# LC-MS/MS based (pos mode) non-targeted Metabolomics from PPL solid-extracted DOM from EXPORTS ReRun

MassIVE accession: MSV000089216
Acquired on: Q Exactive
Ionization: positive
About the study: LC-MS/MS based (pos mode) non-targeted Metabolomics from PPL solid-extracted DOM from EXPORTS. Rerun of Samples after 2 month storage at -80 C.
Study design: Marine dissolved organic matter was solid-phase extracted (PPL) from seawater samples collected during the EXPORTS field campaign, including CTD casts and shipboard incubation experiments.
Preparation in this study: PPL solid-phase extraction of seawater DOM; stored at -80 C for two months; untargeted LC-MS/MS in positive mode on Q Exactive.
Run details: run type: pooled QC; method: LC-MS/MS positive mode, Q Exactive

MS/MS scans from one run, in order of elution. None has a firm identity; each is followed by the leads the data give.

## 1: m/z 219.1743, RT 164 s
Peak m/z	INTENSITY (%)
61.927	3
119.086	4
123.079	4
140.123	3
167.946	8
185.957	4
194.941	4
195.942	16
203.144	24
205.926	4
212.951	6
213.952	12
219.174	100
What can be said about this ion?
Ion C15H23O+, likely [M+H]+ of C15H22O; structure open.

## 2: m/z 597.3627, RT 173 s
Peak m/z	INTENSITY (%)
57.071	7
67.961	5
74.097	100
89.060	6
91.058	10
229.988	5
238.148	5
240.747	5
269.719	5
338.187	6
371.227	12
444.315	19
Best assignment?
Not annotated.

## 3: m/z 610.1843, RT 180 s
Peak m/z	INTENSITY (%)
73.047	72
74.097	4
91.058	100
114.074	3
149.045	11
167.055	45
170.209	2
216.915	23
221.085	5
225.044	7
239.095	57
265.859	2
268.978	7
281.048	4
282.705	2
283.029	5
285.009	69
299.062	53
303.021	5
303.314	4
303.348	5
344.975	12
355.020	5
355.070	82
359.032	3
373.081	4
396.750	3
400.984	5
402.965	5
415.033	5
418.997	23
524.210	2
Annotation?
Likely siloxane background ion.
